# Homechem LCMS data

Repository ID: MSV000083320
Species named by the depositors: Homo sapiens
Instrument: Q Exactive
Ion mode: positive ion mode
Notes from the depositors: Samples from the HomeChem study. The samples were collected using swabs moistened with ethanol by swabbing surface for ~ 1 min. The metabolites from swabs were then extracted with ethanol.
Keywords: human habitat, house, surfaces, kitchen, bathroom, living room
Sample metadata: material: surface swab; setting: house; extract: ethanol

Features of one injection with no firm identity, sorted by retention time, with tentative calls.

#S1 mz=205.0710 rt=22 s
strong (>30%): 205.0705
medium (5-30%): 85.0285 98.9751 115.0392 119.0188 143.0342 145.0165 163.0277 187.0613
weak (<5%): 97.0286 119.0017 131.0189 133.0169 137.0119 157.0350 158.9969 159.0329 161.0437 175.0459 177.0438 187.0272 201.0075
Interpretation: Ion formula C8H13O6+; adduct and structure open. This scan alone may not settle the call.

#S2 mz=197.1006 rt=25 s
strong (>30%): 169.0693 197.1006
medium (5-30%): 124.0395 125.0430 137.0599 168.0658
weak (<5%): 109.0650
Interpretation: Ion formula C10H14NO3+; adduct and structure open. What was isolated is the M+1 isotope of that ion.

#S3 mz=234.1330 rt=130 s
strong (>30%): 78.1040 99.0441 [C5H7O2+] 111.0807 [C7H11O+] 139.0757 [C8H11O2+] 161.8072 172.1331 [C9H18NO2+] 216.1029 216.1400 216.1601
Interpretation: Ion formula probably C10H20NO5+. This scan alone may not settle the call.

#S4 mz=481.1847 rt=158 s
strong (>30%): 137.0599 [C8H9O2+]
medium (5-30%): 265.0863 [C17H13O3+] 285.1125 [C17H17O4+] 297.1124 [C18H17O4+] 315.1233 [C18H19O5+]
weak (<5%): 122.0364 167.0711 221.0603 [C15H9O2+] 237.0910 253.0863 267.1019
Interpretation: Ion formula probably C27H29O8+.

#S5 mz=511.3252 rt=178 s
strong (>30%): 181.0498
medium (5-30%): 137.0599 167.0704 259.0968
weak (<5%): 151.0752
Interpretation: Candidate ion formulas, none certain: C26H48NaO8+ (90% of fragment height); C28H47O8+ (86% of fragment height).

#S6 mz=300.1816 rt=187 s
strong (>30%): 109.1013 [C8H13+] 135.1171 [C10H15+] 165.0915 [C10H13O2+] 183.1020 [C10H15O3+] 227.0596 245.0701 263.0806
medium (5-30%): 93.0700 [C7H9+] 95.0857 [C7H11+] 98.9756 107.0858 [C8H11+] 119.0858 [C9H11+] 123.0805 125.0598 [C7H9O2+] 133.1016 [C10H13+] 137.0963 [C9H13O+] 158.9963 175.1490 [C13H19+] 193.1600 [C13H21O+] 207.1019 [C12H15O3+] 243.1262 282.1801
Interpretation: C15H26NO5+; most likely C15H22O5 as [M+NH4]+. No structure assigned. This scan alone may not settle the call.

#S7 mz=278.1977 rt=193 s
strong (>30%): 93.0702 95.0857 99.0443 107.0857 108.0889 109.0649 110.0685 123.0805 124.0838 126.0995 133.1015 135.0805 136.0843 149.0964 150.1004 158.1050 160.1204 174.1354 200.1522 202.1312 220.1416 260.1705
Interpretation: Ion formula probably C13H28NO5+. This scan alone may not settle the call.

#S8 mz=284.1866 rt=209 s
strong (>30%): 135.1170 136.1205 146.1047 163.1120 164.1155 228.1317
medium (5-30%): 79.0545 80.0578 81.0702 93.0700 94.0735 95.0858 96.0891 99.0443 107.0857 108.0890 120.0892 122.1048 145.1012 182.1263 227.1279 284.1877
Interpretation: Ion formula probably C15H26NO4+. This scan alone may not settle the call. Some main peaks are unassigned, so the spectrum may be mixed.

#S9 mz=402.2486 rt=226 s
strong (>30%): 165.0914 [C10H13O2+] 167.0707 [C9H11O3+] 316.0906 331.1917 [C20H27O4+] 349.2016 [C20H29O5+]
medium (5-30%): 81.0701 [C6H9+] 95.0857 [C7H11+] 99.0443 [C5H7O2+] 107.0494 [C7H7O+] 107.0857 [C8H11+] 123.0807 125.0962 149.0966 [C10H13O+] 168.0742 183.1020 [C10H15O3+] 217.0865 [C13H13O3+] 218.0901 249.1486 267.1591 [C15H23O4+] 331.1145 352.1266 384.1528
Interpretation: C20H36NO7+; most likely C20H32O7 as [M+NH4]+. No structure assigned.

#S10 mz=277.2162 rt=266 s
strong (>30%): 81.0702 [C6H9+] 93.0701 [C7H9+] 95.0857 [C7H11+] 107.0858 [C8H11+] 109.1015 [C8H13+] 119.0857 [C9H11+] 121.1014 133.1014 [C10H13+] 135.1170 [C10H15+] 147.1172 [C11H15+] 277.2168 [precursor]
medium (5-30%): 79.0547 [C6H7+] 91.0545 [C7H7+] 105.0701 [C8H9+] 109.0650 [C7H9O+] 123.0807 131.0856 [C10H11+] 135.0807 149.0964 [C10H13O+] 149.1330 [C11H17+] 159.1173 [C12H15+] 259.1699
Interpretation: Ion formula C18H29O2+; adduct and structure open. This scan alone may not settle the call.

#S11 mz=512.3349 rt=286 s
strong (>30%): 104.1072 [C5H14NO+] 184.0737 [C5H15NO4P+]
medium (5-30%): 86.0967 [C5H12N+] 125.0002 [C2H6O4P+] 494.3232 [C24H49NO7P+] 512.3364 [precursor]
weak (<5%): 107.0857 125.0965 127.0756
Interpretation: A weak lead: LPC 16:0;O, C24H50NO8P, [M+H]+.

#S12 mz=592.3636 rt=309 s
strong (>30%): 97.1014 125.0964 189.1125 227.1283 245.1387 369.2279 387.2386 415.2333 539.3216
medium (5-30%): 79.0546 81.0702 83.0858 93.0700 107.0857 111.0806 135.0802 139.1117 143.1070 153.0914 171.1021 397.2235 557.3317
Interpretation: Small ions: 171.1021 C9H15O3+, 143.1070 C8H15O2+, 111.0806 C7H11O+, 107.0857 C8H11+, 97.1014 C7H13+, 93.0700 C7H9+, 83.0858 C6H11+, 81.0702 C6H9+, 79.0546 C6H7+. Candidate ion formulas, none certain: C29H55NO9P+ (95% of fragment height).

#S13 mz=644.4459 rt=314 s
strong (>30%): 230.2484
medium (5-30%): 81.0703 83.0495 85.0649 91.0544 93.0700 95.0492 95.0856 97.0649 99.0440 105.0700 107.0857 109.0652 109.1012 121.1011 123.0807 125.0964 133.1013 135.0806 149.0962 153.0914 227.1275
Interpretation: Small ions: 149.0962 C10H13O+, 133.1013 C10H13+, 109.1012 C8H13+, 109.0652 C7H9O+, 107.0857 C8H11+, 105.0700 C8H9+, 99.0440 C5H7O2+, 97.0649 C6H9O+, 95.0856 C7H11+, 95.0492 C6H7O+, 93.0700 C7H9+, 91.0544 C7H7+, 85.0649 C5H9O+, 83.0495 C5H7O+, 81.0703 C6H9+. Candidate ion formulas, none certain: C38H63NO5P+ (100% of fragment height).

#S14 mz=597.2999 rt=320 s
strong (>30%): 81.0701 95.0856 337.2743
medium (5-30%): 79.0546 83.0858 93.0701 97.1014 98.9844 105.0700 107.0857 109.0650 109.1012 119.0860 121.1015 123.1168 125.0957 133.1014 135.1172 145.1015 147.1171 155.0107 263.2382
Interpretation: Small ions: 147.1171 C11H15+, 145.1015 C11H13+, 135.1172 C10H15+, 133.1014 C10H13+, 123.1168 C9H15+, 119.0860 C9H11+, 109.1012 C8H13+, 109.0650 C7H9O+, 107.0857 C8H11+, 105.0700 C8H9+, 97.1014 C7H13+, 95.0856 C7H11+, 93.0701 C7H9+, 83.0858 C6H11+, 81.0701 C6H9+, 79.0546 C6H7+. Candidate ion formulas, none certain: C34H46O7P+ (100% of fragment height).

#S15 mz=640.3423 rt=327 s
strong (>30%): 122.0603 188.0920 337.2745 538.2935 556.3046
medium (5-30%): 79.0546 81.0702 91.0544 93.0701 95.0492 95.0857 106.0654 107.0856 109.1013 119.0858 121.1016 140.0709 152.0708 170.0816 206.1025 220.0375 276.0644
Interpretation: Small ions: 170.0816 C8H12NO3+, 152.0708 C8H10NO2+, 140.0709 C7H10NO2+, 122.0603 C7H8NO+, 119.0858 C9H11+, 109.1013 C8H13+, 107.0856 C8H11+, 106.0654 C7H8N+, 95.0857 C7H11+, 95.0492 C6H7O+, 93.0701 C7H9+, 91.0544 C7H7+, 81.0702 C6H9+, 79.0546 C6H7+. Candidate ion formulas, none certain: C35H50N3O6S+ (100% of fragment height).

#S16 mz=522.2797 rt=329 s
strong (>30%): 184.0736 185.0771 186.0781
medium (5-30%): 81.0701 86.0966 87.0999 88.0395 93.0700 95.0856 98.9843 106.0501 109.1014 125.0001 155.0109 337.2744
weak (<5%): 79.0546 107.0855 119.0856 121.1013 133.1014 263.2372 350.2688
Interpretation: Small ions: 109.1014 C8H13+, 106.0501 C3H8NO3+, 95.0856 C7H11+, 93.0700 C7H9+, 88.0395 C3H6NO2+, 86.0966 C5H12N+, 81.0701 C6H9+.

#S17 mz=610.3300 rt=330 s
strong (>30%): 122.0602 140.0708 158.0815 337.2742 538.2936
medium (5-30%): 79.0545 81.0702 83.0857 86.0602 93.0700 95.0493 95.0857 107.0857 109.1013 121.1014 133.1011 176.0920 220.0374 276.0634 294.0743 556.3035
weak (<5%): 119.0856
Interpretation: Small ions: 158.0815 C7H12NO3+, 140.0708 C7H10NO2+, 133.1011 C10H13+, 122.0602 C7H8NO+, 109.1013 C8H13+, 107.0857 C8H11+, 95.0857 C7H11+, 95.0493 C6H7O+, 93.0700 C7H9+, 86.0602 C4H8NO+, 83.0857 C6H11+, 81.0702 C6H9+, 79.0545 C6H7+.

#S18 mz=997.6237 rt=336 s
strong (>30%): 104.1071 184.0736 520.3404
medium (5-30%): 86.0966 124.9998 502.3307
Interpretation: Small ions: 104.1071 C5H14NO+, 86.0966 C5H12N+.

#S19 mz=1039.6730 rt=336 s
strong (>30%): 104.1071 [C5H14NO+] 184.0735 [C5H15NO4P+] 520.3401
medium (5-30%): 86.0966 [C5H12N+] 125.0000 [C2H6O4P+] 502.3297 [C26H49NO6P+]
Interpretation: Ion formula probably C52H101N2O14P2+. Likely class: Glycerophospholipids.

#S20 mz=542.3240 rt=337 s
strong (>30%): 104.1071 [C5H14NO+] 483.2487 [C23H41NaO7P+]
medium (5-30%): 86.0966 [C5H12N+] 146.9819 [C2H5NaO4P+] 337.2740 [C21H37O3+] 542.3221 [precursor]
weak (<5%): 81.0701
Interpretation: C26H50NNaO7P+; most likely C26H50NO7P as [M+Na]+. No structure assigned. Likely class: Glycerophospholipids.

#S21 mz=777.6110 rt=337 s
strong (>30%): 104.1071 [C5H14NO+] 184.0736 [C5H15NO4P+] 520.3403 [C26H51NO7P+]
medium (5-30%): 86.0966 [C5H12N+] 502.3300
weak (<5%): 125.0000 [C2H6O4P+]
Interpretation: Likely the lipid PC 34:1 (C42H82NO8P, [M+NH4]+).

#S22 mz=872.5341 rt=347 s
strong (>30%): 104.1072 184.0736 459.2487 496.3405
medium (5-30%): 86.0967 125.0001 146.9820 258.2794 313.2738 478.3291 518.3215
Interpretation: Small ions: 104.1072 C5H14NO+, 86.0967 C5H12N+.
